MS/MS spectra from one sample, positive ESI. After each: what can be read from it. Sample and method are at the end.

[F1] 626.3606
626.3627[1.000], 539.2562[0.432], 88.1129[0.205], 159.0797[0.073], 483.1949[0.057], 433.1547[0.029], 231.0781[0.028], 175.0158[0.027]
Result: Candidate ion formulas, none certain: C36H53NO6P+ (84% of fragment height). By mass alone: 88.1129 C5H14N+. tR 174 s.

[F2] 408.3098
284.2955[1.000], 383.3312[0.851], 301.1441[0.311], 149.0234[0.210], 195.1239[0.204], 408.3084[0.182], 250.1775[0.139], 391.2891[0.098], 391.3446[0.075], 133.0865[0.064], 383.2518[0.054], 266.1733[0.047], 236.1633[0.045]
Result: Tentative composition C24H42NO4+. tR 178 s.

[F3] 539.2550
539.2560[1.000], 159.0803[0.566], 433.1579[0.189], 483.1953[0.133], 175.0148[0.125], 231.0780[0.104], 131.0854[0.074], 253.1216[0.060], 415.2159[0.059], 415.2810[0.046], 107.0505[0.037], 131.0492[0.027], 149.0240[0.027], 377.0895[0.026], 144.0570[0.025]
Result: Mass differences fit C4H8 to 483.1953. By mass alone: 131.0854 C10H11+. tR 174 s.

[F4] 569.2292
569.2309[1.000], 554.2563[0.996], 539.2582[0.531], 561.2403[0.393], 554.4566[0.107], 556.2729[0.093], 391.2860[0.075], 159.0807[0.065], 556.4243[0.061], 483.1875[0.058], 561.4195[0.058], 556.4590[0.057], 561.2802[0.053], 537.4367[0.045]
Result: Tentative composition C33H38KO6+. This ion alone may not settle the call. Some main peaks are unassigned, so the spectrum may be mixed. tR 176 s.

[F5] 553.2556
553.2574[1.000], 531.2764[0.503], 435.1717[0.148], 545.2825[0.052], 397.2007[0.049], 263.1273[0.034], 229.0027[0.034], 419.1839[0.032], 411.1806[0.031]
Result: Tentative composition C33H38NaO6+. This ion alone may not settle the call. tR 181 s.

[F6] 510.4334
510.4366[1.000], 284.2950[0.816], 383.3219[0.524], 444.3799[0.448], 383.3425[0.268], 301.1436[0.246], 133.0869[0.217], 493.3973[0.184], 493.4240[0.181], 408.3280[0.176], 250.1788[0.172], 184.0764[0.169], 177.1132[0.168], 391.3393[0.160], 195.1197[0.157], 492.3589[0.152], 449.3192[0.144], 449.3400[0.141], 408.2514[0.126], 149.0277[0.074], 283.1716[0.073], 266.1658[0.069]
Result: Candidate ion formulas, none certain: C31H60NO2S+ (55% of fragment height). By mass alone: 133.0869 C6H13O3+. Commonly read as 133.0869 (polyethylene glycol unit), though other structures fit. tR 178 s.

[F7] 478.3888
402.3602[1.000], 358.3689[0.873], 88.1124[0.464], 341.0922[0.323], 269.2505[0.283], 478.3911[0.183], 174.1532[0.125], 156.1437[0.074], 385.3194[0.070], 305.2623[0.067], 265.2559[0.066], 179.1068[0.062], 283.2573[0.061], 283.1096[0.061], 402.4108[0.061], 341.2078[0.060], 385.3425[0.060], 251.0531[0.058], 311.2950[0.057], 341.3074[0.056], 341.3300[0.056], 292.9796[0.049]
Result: Tentative composition C29H52NO4+. (p = 0.57). tR 181 s.
Peak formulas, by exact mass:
- m/z 88.1124 C5H14N+
- m/z 179.1068 C11H15O2+
- m/z 311.2950 C20H39O2+
- m/z 341.3074 C21H41O3+
- m/z 358.3689 C22H48NO2+
- m/z 402.3602 C23H48NO4+ loss of C6H4
- m/z 478.3911 C29H52NO4+ precursor

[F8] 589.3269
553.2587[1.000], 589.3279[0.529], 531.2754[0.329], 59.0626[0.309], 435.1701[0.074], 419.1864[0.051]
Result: Tentative composition C35H45N2O6+. This ion alone may not settle the call. Some main peaks are unassigned, so the spectrum may be mixed. tR 182 s.

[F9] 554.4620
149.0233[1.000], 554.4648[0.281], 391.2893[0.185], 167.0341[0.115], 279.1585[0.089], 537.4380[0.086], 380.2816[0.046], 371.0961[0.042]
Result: Tentative composition C29H64NO8+. The call may need more than this one scan. tR 176 s.

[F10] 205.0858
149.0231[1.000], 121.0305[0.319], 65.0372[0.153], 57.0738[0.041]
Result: Likely Monobutyl phthalate, CCCCOC(=O)c1ccccc1C(=O)O (C12H14O4, [M+H-H2O]+). Class: Benzene and substituted derivatives. This scan alone may not settle the call. (p = 0.84). tR 177 s.
Peak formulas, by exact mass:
- m/z 149.0231 C8H5O3+ (piece *C(=O)c1ccccc1C(=O)O)
Possible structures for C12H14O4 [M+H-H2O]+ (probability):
- Monobutyl phthalate, CCCCOC(=O)c1ccccc1C(=O)O (0.84)
- none of these (0.16)

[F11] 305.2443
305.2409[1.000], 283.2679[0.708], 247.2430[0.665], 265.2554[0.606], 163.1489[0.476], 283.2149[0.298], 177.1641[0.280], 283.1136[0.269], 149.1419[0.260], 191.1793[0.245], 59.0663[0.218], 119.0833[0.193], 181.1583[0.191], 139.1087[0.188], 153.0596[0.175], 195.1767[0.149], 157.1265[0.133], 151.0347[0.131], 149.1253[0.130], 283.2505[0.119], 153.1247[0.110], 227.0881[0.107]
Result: No confident match or formula. tR 180 s.

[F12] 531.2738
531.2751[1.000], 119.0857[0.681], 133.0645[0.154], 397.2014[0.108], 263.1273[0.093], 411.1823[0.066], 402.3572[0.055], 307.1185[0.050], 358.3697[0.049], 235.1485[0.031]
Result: Tentative composition C33H39O6+. This ion alone may not settle the call. (p = 0.88). tR 181 s.
Peak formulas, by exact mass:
- m/z 119.0857 C9H11+
- m/z 133.0645 C9H9O+
- m/z 235.1485 C18H19+
- m/z 263.1273 C15H19O4+
- m/z 307.1185 C16H19O6+
- m/z 397.2014 C24H29O5+
- m/z 411.1823 C24H27O6+
- m/z 531.2751 C33H39O6+ precursor

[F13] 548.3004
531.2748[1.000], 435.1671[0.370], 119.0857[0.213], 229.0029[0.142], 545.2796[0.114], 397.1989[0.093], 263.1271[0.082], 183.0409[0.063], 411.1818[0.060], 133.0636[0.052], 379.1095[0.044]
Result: Tentative composition C33H42NO6+. (p = 0.90). tR 181 s.
Peak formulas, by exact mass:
- m/z 119.0857 C9H11+
- m/z 263.1271 C15H19O4+
- m/z 397.1989 C24H29O5+
- m/z 411.1818 C24H27O6+
- m/z 435.1671 C25H25NO6+•
- m/z 531.2748 C33H39O6+ loss of NH3

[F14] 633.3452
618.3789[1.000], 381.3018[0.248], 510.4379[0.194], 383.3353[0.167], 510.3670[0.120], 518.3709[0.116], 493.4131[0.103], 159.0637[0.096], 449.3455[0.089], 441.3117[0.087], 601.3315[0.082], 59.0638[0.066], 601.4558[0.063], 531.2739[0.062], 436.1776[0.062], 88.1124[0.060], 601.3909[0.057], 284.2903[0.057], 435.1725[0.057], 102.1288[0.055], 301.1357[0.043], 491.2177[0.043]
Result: By mass alone: 102.1288 C6H16N+, 88.1124 C5H14N+. tR 179 s.

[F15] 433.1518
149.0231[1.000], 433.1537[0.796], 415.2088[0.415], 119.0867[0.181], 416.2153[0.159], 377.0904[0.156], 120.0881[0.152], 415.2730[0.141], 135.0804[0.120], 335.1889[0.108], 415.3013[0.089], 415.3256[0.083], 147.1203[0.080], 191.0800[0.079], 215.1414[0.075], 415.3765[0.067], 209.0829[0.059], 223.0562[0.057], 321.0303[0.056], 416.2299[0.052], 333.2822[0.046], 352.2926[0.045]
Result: Mass differences fit C4H8 to 377.0904. By mass alone: 119.0867 C9H11+. tR 174 s.

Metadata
Run type: pooled QC
Data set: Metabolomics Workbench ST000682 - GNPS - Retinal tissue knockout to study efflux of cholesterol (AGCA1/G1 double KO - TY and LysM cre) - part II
